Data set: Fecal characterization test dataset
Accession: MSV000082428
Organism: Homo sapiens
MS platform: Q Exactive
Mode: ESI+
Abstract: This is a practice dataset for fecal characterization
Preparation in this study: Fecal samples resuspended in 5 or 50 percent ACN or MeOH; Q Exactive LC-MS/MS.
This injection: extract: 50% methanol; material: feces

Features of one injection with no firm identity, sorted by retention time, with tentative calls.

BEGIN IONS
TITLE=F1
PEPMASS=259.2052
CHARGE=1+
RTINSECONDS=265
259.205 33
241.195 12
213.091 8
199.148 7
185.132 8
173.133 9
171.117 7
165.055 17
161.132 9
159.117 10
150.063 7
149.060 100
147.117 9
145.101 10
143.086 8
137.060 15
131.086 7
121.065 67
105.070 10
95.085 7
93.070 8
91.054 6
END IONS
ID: Tentative composition C18H27O+. Some main peaks are unassigned, so the spectrum may be mixed.

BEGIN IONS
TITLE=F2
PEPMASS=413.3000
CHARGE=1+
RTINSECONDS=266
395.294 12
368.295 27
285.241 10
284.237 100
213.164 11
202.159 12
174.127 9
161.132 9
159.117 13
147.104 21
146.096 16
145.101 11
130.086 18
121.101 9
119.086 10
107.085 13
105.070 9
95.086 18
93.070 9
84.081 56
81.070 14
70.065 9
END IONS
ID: Small ions: 174.127 C12H16N+, 161.132 C12H17+, 159.117 C12H15+, 146.096 C10H12N+, 145.101 C11H13+, 130.086 C6H12NO2+, 121.101 C9H13+, 119.086 C9H11+, 107.085 C8H11+, 105.070 C8H9+, 95.086 C7H11+, 93.070 C7H9+, 84.081 C5H10N+, 81.070 C6H9+, 70.065 C4H8N+. Ranked ion formulas (unconfirmed): C22H41N2O5+ 0.44. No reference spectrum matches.

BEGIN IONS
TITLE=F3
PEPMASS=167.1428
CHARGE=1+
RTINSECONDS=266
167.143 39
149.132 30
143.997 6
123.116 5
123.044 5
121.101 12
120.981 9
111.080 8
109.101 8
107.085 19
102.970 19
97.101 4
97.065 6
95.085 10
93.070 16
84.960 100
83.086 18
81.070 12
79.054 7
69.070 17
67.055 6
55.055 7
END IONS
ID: The ion is C11H19O+.
Peak formulas, by exact mass: 55.055 C4H7+; 67.055 C5H7+; 69.070 C5H9+ loss of C6H10O; 79.054 C6H7+ loss of C5H12O; 81.070 C6H9+ loss of C5H10O; 83.086 C6H11+ loss of C5H8O; 93.070 C7H9+ loss of C4H10O; 95.085 C7H11+ loss of C4H8O; 97.065 C6H9O+ loss of C5H10; 97.101 C7H13+ loss of C4H6O; 107.085 C8H11+ loss of C3H8O; 109.101 C8H13+ loss of C3H6O; 111.080 C7H11O+ loss of C4H8; 121.101 C9H13+ loss of C2H6O; 123.116 C9H15+ loss of C2H4O; 149.132 C11H17+ loss of H2O; 167.143 C11H19O+ (precursor)

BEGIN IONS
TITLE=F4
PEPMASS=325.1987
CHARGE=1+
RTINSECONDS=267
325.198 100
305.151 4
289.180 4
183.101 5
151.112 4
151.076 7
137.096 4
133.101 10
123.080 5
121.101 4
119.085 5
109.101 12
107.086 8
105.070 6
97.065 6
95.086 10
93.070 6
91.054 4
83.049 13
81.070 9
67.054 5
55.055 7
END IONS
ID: Small ions: 137.096 C9H13O+, 133.101 C10H13+, 123.080 C8H11O+, 121.101 C9H13+, 119.085 C9H11+, 109.101 C8H13+, 107.086 C8H11+, 105.070 C8H9+, 97.065 C6H9O+, 95.086 C7H11+, 93.070 C7H9+, 91.054 C7H7+, 83.049 C5H7O+, 81.070 C6H9+, 67.054 C5H7+, 55.055 C4H7+. Formula: undetermined. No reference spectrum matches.

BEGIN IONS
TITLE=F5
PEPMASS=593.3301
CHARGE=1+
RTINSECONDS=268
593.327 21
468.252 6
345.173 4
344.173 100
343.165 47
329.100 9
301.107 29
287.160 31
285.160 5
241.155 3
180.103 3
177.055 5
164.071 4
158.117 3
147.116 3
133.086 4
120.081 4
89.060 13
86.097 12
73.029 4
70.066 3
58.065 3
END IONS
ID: Tentative composition C33H45N4O6+. This scan alone may not settle the call.
Peak formulas, by exact mass: 86.097 C5H12N+; 177.055 C10H9O3+; 285.160 C17H21N2O2+; 287.160 C13H23N2O5+; 301.107 C17H17O5+; 343.165 C19H23N2O4+; 344.173 C19H24N2O4+•; 468.252 C31H34NO3+; 593.327 C33H45N4O6+ (precursor)
Structure candidates for C33H44N4O6 [M+H]+, most likely first: Urobilinogen, CCC1=C(C)C(Cc2[nH]c(Cc3[nH]c(CC4NC(=O)C(C)=C4CC)c(C)c3CCC(=O)O)c(CCC(=O)O)c2C)NC1=O, p=0.37; CCC=C(C)C(Cc1[nH]c(C=C2N=C(CC3NC(=O)C(C)=C3CC)C(C)=C2CCC(=O)O)c(CCC(=O)O)c1C)NC=O, p=0.06; something else, p=0.57

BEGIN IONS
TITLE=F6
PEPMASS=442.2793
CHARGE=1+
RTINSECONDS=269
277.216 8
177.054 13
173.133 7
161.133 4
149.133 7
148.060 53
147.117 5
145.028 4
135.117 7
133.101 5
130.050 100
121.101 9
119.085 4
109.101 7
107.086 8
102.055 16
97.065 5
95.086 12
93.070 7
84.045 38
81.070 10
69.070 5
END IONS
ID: C23H40NO7+; most likely C23H39NO7 as [M+H]+. No structure assigned.
Peak formulas, by exact mass: 69.070 C5H9+; 81.070 C6H9+; 84.045 C4H6NO+; 93.070 C7H9+; 95.086 C7H11+; 97.065 C6H9O+; 102.055 C4H8NO2+; 107.086 C8H11+; 109.101 C8H13+; 119.085 C9H11+; 121.101 C9H13+; 130.050 C5H8NO3+; 133.101 C10H13+; 135.117 C10H15+; 145.028 C9H5O2+; 147.117 C11H15+; 148.060 C5H10NO4+; 149.133 C11H17+; 161.133 C12H17+; 173.133 C13H17+; 177.054 C10H9O3+; 277.216 C18H29O2+

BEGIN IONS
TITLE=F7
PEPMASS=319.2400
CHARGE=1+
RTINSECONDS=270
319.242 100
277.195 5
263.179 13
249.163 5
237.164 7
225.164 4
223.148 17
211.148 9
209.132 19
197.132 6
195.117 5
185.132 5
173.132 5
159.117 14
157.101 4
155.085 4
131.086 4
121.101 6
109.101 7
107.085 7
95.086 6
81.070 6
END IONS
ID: Tentative composition C24H31+.
Peak formulas, by exact mass: 81.070 C6H9+; 95.086 C7H11+; 107.085 C8H11+; 109.101 C8H13+; 121.101 C9H13+; 131.086 C10H11+; 155.085 C12H11+; 157.101 C12H13+; 159.117 C12H15+; 173.132 C13H17+; 185.132 C14H17+; 195.117 C15H15+; 197.132 C15H17+; 209.132 C16H17+; 211.148 C16H19+; 223.148 C17H19+ loss of C7H12; 225.164 C17H21+ loss of C7H10; 237.164 C18H21+ loss of C6H10; 249.163 C19H21+ loss of C5H10; 263.179 C20H23+ loss of C4H8; 277.195 C21H25+ loss of C3H6; 319.242 C24H31+ (precursor)

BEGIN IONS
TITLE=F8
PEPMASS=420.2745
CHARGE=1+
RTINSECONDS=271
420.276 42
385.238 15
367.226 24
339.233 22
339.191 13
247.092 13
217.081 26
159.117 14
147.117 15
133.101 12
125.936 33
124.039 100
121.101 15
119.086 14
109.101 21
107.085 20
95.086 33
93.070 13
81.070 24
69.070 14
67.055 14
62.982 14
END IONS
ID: Tentative composition C24H38NO5+.
Peak formulas, by exact mass: 67.055 C5H7+; 69.070 C5H9+; 81.070 C6H9+; 93.070 C7H9+; 95.086 C7H11+; 107.085 C8H11+; 109.101 C8H13+; 119.086 C9H11+; 121.101 C9H13+; 124.039 C6H6NO2+; 133.101 C10H13+; 147.117 C11H15+; 159.117 C12H15+; 339.233 C23H31O2+ loss of CH7NO3; 367.226 C24H31O3+ loss of 2 H2O + NH3; 385.238 C24H33O4+ loss of H2O + NH3; 420.276 C24H38NO5+ (precursor)

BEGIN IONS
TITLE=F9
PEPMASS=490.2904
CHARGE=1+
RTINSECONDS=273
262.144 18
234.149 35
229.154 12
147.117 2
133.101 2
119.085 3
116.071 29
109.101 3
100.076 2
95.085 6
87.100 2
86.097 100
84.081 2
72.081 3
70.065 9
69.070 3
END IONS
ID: Tentative composition C26H40N3O6+.
Peak formulas, by exact mass: 70.065 C4H8N+; 86.097 C5H12N+; 95.085 C7H11+; 116.071 C5H10NO2+; 229.154 C11H21N2O3+; 234.149 C14H20NO2+; 262.144 C15H20NO3+

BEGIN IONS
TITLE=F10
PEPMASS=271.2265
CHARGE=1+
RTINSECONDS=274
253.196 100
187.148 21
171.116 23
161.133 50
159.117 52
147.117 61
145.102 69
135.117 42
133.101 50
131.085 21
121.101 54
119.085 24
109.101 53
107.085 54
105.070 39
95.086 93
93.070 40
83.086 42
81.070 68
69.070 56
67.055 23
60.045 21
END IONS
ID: Tentative composition C16H31O3+.
Peak formulas, by exact mass: 67.055 C5H7+; 69.070 C5H9+; 81.070 C6H9+; 83.086 C6H11+; 93.070 C7H9+; 95.086 C7H11+; 105.070 C8H9+; 107.085 C8H11+; 109.101 C8H13+; 119.085 C9H11+; 121.101 C9H13+; 131.085 C10H11+; 133.101 C10H13+; 135.117 C10H15+; 145.102 C11H13+; 147.117 C11H15+; 187.148 C14H19+ loss of C2H12O3

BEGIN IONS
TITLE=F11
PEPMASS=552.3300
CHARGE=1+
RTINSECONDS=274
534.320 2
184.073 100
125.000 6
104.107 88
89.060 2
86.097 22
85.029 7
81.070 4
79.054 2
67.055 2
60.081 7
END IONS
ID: A weak lead: LPC 18:2;O2, C26H50NO9P, [M+H]+.
Peak formulas, by exact mass: 60.081 C3H10N+; 85.029 C4H5O2+; 86.097 C5H12N+; 104.107 C5H14NO+; 125.000 C2H6O4P+; 184.073 C5H15NO4P+

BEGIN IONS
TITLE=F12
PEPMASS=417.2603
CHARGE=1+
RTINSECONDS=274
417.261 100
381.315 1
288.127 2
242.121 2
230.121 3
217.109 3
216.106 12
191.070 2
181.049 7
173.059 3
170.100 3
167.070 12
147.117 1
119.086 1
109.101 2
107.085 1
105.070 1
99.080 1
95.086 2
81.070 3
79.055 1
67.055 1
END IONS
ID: Tentative composition C23H38NaO5+.
Peak formulas, by exact mass: 67.055 C5H7+; 79.055 C6H7+; 81.070 C6H9+; 95.086 C7H11+; 99.080 C6H11O+; 105.070 C8H9+; 107.085 C8H11+; 109.101 C8H13+; 119.086 C9H11+; 147.117 C11H15+; 167.070 C9H11O3+; 173.059 C11H9O2+; 181.049 C9H9O4+; 191.070 C11H11O3+; 417.261 C23H38NaO5+ (precursor)

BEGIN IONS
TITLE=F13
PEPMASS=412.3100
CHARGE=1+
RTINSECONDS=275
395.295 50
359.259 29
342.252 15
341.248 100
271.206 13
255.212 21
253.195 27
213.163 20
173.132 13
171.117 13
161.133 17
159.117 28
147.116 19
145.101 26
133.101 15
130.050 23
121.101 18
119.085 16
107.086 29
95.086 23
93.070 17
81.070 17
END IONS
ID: Small ions: 173.132 C13H17+, 171.117 C13H15+, 161.133 C12H17+, 159.117 C12H15+, 147.116 C11H15+, 145.101 C11H13+, 133.101 C10H13+, 130.050 C5H8NO3+, 121.101 C9H13+, 119.085 C9H11+, 107.086 C8H11+, 95.086 C7H11+, 93.070 C7H9+, 81.070 C6H9+. Formula: undetermined. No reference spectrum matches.

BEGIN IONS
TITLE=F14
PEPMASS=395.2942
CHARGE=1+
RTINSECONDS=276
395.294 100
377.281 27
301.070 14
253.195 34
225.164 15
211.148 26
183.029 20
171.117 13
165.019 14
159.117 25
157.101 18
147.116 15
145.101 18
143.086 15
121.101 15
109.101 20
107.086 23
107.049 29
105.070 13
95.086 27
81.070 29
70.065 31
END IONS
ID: Small ions: 171.117 C13H15+, 159.117 C12H15+, 157.101 C12H13+, 147.116 C11H15+, 145.101 C11H13+, 143.086 C11H11+, 121.101 C9H13+, 109.101 C8H13+, 107.086 C8H11+, 107.049 C7H7O+, 105.070 C8H9+, 95.086 C7H11+, 81.070 C6H9+, 70.065 C4H8N+. Formula: undetermined. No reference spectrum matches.

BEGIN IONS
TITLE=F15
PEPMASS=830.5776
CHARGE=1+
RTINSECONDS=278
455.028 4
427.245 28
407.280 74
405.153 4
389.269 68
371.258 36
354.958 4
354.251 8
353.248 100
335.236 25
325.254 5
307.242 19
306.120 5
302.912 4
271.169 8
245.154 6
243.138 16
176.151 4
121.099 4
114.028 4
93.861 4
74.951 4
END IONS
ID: Tentatively 3-Dehydrocholic acid, CC(CCC(=O)O)C1CCC2C3C(O)CC4CC(=O)CCC4(C)C3CC(O)C12C or a related isomer (C24H38O5, [2M+NH4]+). This ion alone may not settle the call.
Peak formulas, by exact mass: 243.138 C16H19O2+; 245.154 C16H21O2+; 271.169 C18H23O2+; 307.242 C23H31+; 335.236 C24H31O+; 353.248 C24H33O2+; 371.258 C24H35O3+; 389.269 C24H37O4+; 407.280 C24H39O5+
